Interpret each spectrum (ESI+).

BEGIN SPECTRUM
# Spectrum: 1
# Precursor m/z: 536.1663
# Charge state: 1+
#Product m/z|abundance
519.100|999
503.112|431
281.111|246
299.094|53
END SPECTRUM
Reads as siloxane background ion. This scan alone may not settle the call. RT = 18.5 min

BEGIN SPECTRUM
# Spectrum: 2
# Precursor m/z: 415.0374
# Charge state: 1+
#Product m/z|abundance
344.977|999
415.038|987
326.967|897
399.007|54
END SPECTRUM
Reads as inorganic or metal-containing ion. RT = 18.5 min

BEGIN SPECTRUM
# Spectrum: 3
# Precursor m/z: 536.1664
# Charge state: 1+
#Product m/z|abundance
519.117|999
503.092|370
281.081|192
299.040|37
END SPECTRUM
Reads as siloxane background ion. This scan alone may not settle the call. RT = 18.6 min

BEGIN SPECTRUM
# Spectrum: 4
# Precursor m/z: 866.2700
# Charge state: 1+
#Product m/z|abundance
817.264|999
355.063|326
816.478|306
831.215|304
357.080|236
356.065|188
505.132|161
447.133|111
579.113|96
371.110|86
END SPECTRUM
Reads as siloxane background ion. This scan alone may not settle the call. RT = 18.7 min

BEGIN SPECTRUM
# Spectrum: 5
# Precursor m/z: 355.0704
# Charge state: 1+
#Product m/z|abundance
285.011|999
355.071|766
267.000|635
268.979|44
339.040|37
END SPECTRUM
Reads as siloxane background ion. RT = 18.8 min

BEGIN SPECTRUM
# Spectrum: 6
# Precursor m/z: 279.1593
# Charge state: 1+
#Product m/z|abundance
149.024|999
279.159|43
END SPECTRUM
Likely formula C16H22O4 ([M+H]+, ion C16H23O4+). Likely class: Benzene and substituted derivatives. RT = 18.8 min.
Assigned peaks: m/z 149.024 C8H5O3+; m/z 279.159 precursor
Ranked candidates for C16H22O4 [M+H]+: Octyl hydrogen phthalate, CCCCCCCCOC(=O)c1ccccc1C(=O)O: 0.32; Dibutyl phthalate, CCCCOC(=O)c1ccccc1C(=O)OCCCC: 0.07; Diisobutyl phthalate, CC(C)COC(=O)c1ccccc1C(=O)OCC(C)C: 0.06; none of these: 0.55

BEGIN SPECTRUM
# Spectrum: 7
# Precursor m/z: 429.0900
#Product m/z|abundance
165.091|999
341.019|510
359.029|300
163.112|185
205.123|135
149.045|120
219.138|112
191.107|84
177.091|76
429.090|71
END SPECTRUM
Reads as siloxane background ion. RT = 18.9 min

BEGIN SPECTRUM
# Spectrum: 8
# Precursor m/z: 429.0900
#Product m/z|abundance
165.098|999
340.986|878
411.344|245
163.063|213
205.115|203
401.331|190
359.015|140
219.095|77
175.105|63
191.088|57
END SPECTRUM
Reads as siloxane background ion. This scan alone may not settle the call. RT = 18.9 min

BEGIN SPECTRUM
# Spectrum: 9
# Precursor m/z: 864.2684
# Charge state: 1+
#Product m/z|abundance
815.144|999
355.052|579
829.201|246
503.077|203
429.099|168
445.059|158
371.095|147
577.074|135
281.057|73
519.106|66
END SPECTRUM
Reads as siloxane background ion. This scan alone may not settle the call. RT = 18.9 min

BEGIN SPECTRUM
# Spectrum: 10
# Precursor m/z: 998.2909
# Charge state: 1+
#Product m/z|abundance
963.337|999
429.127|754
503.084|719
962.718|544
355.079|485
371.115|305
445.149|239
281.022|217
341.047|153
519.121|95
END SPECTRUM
Reads as siloxane background ion. This scan alone may not settle the call. RT = 18.9 min

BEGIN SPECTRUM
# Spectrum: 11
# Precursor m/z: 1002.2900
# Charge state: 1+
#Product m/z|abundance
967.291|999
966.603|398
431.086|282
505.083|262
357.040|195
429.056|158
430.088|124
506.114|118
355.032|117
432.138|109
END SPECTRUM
Reads as siloxane background ion. This scan alone may not settle the call. RT = 18.9 min

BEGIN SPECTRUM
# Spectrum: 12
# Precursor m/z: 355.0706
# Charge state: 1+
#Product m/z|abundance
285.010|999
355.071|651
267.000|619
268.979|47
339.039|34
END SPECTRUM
Reads as siloxane background ion. RT = 19.0 min

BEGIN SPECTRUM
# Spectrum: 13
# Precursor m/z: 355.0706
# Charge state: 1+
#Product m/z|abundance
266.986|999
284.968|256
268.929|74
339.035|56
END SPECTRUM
Reads as inorganic or metal-containing ion. RT = 19.0 min

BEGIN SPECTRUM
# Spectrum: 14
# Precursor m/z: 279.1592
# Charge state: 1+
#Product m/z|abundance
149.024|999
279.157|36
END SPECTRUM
Likely formula C16H22O4 ([M+H]+, ion C16H23O4+). Likely class: Benzene and substituted derivatives. RT = 19.0 min.
Assigned peaks: m/z 149.024 C8H5O3+; m/z 279.157 precursor
Ranked candidates for C16H22O4 [M+H]+: Dibutyl phthalate, CCCCOC(=O)c1ccccc1C(=O)OCCCC: 0.30; Diisobutyl phthalate, CC(C)COC(=O)c1ccccc1C(=O)OCC(C)C: 0.04; Octyl hydrogen phthalate, CCCCCCCCOC(=O)c1ccccc1C(=O)O: 0.04; none of these: 0.62

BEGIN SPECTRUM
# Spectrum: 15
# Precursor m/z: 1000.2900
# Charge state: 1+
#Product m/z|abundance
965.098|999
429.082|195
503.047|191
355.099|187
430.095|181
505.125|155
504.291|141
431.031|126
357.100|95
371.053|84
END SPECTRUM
Reads as siloxane background ion. This scan alone may not settle the call. RT = 19.1 min

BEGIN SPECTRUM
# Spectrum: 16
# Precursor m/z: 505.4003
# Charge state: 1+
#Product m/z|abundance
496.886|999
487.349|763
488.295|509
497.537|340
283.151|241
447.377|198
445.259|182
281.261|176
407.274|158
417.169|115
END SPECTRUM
Tentative composition C30H53N2O4+. This scan alone may not settle the call. Some main peaks are unassigned, so the spectrum may be mixed. RT = 19.2 min

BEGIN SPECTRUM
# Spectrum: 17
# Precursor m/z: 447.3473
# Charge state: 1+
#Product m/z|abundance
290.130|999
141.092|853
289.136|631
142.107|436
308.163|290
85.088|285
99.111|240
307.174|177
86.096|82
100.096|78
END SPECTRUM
Tentative composition C28H47O4+. Some main peaks are unassigned, so the spectrum may be mixed. RT = 19.4 min

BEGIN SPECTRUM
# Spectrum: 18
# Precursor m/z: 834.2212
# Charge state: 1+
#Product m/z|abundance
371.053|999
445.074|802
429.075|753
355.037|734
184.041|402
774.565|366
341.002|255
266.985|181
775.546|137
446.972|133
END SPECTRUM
Reads as siloxane background ion. This scan alone may not settle the call. RT = 19.5 min

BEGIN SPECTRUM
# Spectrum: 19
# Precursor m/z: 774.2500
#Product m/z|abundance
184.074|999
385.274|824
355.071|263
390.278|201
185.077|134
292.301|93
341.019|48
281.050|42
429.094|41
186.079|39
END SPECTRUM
Reads as siloxane background ion. This scan alone may not settle the call. RT = 19.7 min

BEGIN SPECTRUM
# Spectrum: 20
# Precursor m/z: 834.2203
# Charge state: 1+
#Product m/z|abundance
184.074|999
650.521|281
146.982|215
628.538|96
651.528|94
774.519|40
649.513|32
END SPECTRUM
Reads as siloxane background ion. This scan alone may not settle the call. RT = 19.8 min

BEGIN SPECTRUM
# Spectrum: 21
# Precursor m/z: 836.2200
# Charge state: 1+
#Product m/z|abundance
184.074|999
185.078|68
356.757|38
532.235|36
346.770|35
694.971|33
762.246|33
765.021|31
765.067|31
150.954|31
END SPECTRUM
Reads as siloxane background ion. This scan alone may not settle the call. RT = 19.8 min

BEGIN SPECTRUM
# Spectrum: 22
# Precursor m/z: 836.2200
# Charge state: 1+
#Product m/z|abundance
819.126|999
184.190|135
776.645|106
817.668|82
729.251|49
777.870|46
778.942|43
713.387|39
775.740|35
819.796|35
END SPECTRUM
Reads as siloxane background ion. This scan alone may not settle the call. RT = 19.8 min

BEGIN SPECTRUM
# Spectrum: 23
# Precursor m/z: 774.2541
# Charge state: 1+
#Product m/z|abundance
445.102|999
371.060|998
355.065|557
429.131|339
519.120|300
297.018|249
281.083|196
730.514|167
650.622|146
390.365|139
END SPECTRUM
Reads as siloxane background ion. This scan alone may not settle the call. RT = 19.9 min

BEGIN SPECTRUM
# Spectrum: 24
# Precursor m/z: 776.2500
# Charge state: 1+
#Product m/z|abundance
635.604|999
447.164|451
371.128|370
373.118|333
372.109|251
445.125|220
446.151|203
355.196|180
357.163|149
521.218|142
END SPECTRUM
Reads as siloxane background ion. This scan alone may not settle the call. RT = 19.9 min

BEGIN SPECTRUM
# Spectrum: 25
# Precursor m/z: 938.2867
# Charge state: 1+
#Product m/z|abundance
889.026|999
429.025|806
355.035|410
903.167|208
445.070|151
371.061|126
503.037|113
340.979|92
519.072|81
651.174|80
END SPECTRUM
Reads as siloxane background ion. This scan alone may not settle the call. RT = 20.2 min

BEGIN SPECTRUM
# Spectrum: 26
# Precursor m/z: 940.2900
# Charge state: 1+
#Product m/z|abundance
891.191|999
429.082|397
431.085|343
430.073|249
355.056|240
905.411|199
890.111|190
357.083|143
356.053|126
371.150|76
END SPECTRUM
Reads as siloxane background ion. This scan alone may not settle the call. RT = 20.2 min

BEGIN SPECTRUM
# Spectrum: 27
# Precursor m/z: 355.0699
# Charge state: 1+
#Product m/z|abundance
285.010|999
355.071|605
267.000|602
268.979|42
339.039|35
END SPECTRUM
Reads as siloxane background ion. RT = 20.3 min

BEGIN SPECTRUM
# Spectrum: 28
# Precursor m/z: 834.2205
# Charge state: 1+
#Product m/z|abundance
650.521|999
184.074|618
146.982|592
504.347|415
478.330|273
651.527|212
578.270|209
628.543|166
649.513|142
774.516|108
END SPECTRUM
Reads as siloxane background ion. This scan alone may not settle the call. RT = 20.4 min

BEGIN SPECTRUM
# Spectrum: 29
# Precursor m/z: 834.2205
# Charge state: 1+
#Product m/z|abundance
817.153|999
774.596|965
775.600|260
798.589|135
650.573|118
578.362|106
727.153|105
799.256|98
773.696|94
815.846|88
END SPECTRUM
Reads as siloxane background ion. This scan alone may not settle the call. RT = 20.4 min

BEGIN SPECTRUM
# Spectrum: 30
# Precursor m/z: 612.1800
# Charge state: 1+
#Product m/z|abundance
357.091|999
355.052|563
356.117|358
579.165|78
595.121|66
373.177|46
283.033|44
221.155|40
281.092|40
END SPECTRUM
Reads as siloxane background ion. This scan alone may not settle the call. RT = 20.5 min

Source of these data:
Organism or sample type: Homo sapiens
MS platform: LTQ Velos ETD
Sample: clinical group: reference population (no known metabolic disease); material: cerebrospinal fluid; method: lipidomics LC-MS/MS positive mode
Title: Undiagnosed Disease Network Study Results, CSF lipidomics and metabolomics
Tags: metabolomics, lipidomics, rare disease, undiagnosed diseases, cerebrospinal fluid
